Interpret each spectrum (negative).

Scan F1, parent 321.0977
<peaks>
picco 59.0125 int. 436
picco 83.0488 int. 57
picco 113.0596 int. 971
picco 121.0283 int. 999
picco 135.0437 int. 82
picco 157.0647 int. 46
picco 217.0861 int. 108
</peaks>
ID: Composition C16H17O7-; not identified further. Energy setting: 27.5.

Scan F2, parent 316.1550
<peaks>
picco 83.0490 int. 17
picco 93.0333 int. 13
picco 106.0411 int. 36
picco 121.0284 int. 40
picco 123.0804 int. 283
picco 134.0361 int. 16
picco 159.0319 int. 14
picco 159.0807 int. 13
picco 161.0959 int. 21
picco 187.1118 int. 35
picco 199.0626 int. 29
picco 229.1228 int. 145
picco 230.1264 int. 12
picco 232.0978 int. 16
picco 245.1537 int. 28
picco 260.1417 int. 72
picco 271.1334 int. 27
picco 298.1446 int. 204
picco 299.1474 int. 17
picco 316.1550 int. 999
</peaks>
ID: Ion C18H22NO4-, likely [M-H]- of C18H23NO4; structure open. Energy setting: 27.5.

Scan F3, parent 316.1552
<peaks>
picco 93.0334 int. 21
picco 106.0413 int. 79
picco 107.0490 int. 15
picco 121.0281 int. 33
picco 123.0804 int. 300
picco 124.0838 int. 13
picco 159.0316 int. 17
picco 171.0803 int. 14
picco 175.1119 int. 48
picco 187.1122 int. 70 [C13H15O-]
picco 199.0629 int. 25
picco 227.1433 int. 20
picco 229.1231 int. 160 [C15H17O2-]
picco 245.1542 int. 58 [C16H21O2-]
picco 260.1414 int. 76 [C16H20O3-•]
picco 271.1339 int. 17 [C17H19O3-]
picco 298.1447 int. 165 [C18H20NO3-]
picco 299.1483 int. 19
picco 316.1553 int. 999 [C18H22NO4- precursor]
</peaks>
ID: Ion C18H22NO4-, likely [M-H]- of C18H23NO4; structure open. Confidence 0.99. Energy setting: 27.5.

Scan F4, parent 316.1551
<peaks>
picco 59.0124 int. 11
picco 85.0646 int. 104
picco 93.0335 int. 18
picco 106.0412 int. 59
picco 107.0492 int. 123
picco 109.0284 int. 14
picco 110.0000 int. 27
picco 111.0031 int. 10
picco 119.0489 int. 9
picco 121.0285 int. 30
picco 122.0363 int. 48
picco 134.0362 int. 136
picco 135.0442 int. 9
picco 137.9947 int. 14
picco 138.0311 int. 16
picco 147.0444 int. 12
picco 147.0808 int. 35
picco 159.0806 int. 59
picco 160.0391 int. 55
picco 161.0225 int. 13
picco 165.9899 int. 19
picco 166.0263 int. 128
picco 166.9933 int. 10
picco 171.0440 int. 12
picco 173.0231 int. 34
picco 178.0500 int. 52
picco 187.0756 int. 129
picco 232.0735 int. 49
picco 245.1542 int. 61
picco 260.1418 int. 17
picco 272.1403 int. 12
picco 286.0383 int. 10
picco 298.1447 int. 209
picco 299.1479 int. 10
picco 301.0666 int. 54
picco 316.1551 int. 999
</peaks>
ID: Ion C18H22NO4-, likely [M-H]- of C18H23NO4; structure open. Energy setting: 27.5.

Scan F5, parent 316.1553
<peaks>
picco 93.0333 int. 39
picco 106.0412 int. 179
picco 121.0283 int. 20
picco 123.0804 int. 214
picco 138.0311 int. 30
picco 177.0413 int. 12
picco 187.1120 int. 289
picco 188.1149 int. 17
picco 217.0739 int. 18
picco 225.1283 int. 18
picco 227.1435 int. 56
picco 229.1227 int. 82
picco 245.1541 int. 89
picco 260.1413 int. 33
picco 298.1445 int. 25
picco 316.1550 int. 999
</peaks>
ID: Ion C18H22NO4-, likely [M-H]- of C18H23NO4; structure open. Energy setting: 27.5.

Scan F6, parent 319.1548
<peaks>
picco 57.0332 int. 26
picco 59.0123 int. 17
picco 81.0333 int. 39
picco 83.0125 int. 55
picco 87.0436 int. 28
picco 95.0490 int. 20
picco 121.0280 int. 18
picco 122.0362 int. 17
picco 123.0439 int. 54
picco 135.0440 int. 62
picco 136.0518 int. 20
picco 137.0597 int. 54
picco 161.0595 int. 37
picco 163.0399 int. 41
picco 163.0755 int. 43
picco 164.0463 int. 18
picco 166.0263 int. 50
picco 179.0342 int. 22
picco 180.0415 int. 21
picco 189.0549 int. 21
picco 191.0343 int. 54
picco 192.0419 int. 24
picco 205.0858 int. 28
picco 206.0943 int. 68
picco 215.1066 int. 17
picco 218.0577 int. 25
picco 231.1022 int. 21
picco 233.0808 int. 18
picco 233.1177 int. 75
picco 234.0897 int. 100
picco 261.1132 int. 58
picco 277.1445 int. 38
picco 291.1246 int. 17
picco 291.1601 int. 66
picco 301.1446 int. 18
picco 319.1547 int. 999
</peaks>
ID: Ion C18H23O5-, likely [M-H]- of C18H24O5; structure open. Energy setting: 27.5.

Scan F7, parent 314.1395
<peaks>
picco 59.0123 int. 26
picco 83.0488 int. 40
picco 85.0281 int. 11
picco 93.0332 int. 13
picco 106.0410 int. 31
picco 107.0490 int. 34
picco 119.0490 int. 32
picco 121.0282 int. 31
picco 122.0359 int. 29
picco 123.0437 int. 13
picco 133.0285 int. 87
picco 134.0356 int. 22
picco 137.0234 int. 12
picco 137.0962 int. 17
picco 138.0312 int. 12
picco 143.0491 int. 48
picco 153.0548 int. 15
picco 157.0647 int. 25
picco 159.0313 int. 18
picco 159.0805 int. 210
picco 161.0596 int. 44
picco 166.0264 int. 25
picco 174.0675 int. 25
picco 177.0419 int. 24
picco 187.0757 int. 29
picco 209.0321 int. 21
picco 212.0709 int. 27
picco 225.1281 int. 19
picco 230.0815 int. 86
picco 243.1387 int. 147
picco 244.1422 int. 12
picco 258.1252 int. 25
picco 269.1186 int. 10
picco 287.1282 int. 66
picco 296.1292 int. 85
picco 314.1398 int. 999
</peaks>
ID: Ion C18H20NO4-, likely [M-H]- of C18H21NO4; structure open. Energy setting: 27.5.

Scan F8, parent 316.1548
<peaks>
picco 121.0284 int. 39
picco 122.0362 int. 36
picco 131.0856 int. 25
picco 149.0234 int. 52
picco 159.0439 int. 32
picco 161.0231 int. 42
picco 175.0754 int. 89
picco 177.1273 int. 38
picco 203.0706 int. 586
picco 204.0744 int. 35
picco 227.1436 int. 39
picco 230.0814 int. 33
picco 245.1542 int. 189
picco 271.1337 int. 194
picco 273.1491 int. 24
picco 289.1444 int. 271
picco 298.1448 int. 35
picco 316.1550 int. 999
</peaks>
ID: Ion C18H22NO4-, likely [M-H]- of C18H23NO4; structure open. Energy setting: 27.5.

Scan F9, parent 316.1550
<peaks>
picco 69.9399 int. 20
picco 106.0412 int. 79
picco 107.0493 int. 11
picco 134.0362 int. 34
picco 138.0312 int. 11
picco 147.0440 int. 17
picco 159.0806 int. 20
picco 166.0262 int. 20
picco 175.1120 int. 84
picco 187.0759 int. 10 [C12H11O2-]
picco 201.0917 int. 36 [C13H13O2-]
picco 245.1543 int. 72 [C16H21O2-]
picco 255.1389 int. 35 [C17H19O2-]
picco 260.1413 int. 37 [C16H20O3-•]
picco 298.1446 int. 206 [C18H20NO3-]
picco 299.1485 int. 19
picco 316.1552 int. 999 [C18H22NO4- precursor]
</peaks>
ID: Ion C18H22NO4-, likely [M-H]- of C18H23NO4; structure open. Confidence 0.76. Energy setting: 27.5.
Structure candidates for C18H23NO4 [M-H]-, most likely first: Arbutamine, Oc1ccc(CCCCNCC(O)c2ccc(O)c(O)c2)cc1, p=0.14; something else, p=0.86

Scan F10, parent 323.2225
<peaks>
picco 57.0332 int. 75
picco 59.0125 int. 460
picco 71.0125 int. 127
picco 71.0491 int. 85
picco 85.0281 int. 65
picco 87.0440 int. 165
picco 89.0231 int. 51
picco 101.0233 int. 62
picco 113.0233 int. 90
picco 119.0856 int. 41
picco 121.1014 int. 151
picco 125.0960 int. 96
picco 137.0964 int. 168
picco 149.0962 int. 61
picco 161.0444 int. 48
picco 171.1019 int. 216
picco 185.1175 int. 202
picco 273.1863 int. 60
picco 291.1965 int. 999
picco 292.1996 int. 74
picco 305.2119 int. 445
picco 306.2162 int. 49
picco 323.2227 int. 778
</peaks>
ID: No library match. Formula: undetermined. Losses from the precursor: H2O to 305.2119, CH4O to 291.1965. Energy setting: 27.5.

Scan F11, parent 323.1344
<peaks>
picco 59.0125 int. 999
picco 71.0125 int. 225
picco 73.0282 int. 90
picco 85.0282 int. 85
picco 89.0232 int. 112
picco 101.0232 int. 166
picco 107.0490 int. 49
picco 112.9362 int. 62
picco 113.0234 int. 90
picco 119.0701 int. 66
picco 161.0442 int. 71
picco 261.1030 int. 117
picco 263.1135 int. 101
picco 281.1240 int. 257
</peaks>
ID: Tentative composition C13H23O9-. This spectrum alone may not be enough to confirm it. Energy setting: 27.5.

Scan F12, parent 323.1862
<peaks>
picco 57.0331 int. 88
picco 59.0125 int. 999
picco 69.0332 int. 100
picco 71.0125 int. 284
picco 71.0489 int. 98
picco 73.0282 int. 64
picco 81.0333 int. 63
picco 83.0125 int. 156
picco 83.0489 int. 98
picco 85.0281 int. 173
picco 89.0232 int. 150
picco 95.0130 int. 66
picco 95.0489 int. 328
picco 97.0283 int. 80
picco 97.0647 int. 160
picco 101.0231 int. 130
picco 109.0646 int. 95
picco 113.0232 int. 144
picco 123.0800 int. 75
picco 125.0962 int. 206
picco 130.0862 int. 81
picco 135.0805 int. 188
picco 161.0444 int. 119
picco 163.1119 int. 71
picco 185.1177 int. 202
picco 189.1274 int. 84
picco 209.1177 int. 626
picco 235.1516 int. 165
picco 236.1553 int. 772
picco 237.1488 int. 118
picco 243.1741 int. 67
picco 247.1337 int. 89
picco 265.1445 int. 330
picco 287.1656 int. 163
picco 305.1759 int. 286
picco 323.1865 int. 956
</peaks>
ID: Ion C18H27O5-, likely [M-H]- of C18H28O5; structure open. Energy setting: 27.5.

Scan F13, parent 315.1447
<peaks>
picco 57.0332 int. 103
picco 59.0125 int. 999
picco 70.0160 int. 95
picco 72.9917 int. 94
picco 83.0488 int. 50
picco 85.0281 int. 106
picco 87.0074 int. 198
picco 108.0207 int. 99
picco 109.0647 int. 54
picco 123.0805 int. 56
picco 135.0805 int. 51
picco 137.0962 int. 136
picco 138.0679 int. 125 [C8H10O2-•]
picco 149.0960 int. 47
picco 151.0753 int. 42
picco 151.1113 int. 42
picco 152.0112 int. 47
picco 153.0913 int. 315 [C9H13O2-]
picco 175.1116 int. 121
picco 176.0828 int. 40
picco 181.1225 int. 62
picco 191.1067 int. 68
picco 193.1230 int. 60 [C12H17O2-]
picco 197.1168 int. 53
picco 211.1330 int. 103
picco 227.1288 int. 147 [C12H19O4-]
picco 239.1287 int. 258 [C13H19O4-]
picco 255.1237 int. 455 [C13H19O5-]
picco 273.1345 int. 521 [C13H21O6-]
picco 281.1395 int. 80
picco 315.1449 int. 179 [C15H23O7- precursor]
</peaks>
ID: Composition C15H23O7-; not identified further. Confidence 0.99. Energy setting: 27.5.

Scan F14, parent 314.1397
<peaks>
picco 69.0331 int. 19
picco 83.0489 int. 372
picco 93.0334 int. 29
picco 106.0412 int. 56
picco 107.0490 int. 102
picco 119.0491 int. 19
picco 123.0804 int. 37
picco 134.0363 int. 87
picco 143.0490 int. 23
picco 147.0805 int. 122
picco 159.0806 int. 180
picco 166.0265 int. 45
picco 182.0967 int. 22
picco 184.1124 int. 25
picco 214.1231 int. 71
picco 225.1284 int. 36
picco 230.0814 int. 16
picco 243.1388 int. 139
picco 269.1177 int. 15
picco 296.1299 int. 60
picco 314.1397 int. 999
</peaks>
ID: Tentative composition C18H20NO4-. Energy setting: 27.5.

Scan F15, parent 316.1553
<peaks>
picco 83.0489 int. 20
picco 106.0412 int. 33
picco 121.0284 int. 35
picco 123.0804 int. 384
picco 159.0316 int. 21
picco 171.0810 int. 17 [C12H11O-]
picco 187.1118 int. 50
picco 199.0630 int. 33
picco 229.1228 int. 195 [C15H17O2-]
picco 245.1536 int. 27
picco 260.1414 int. 91 [C16H20O3-•]
picco 271.1344 int. 23 [C17H19O3-]
picco 298.1446 int. 214 [C18H20NO3-]
picco 299.1487 int. 19
picco 316.1551 int. 999 [C18H22NO4- precursor]
</peaks>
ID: Ion C18H22NO4-, likely [M-H]- of C18H23NO4; structure open. Confidence 0.99. Energy setting: 27.5.

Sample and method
Study organism: Citrus trifoliata
Acquired on: Q Exactive
Project: Reference metabolome of Citrus trifoliata, several tissues, redundant spectra removed
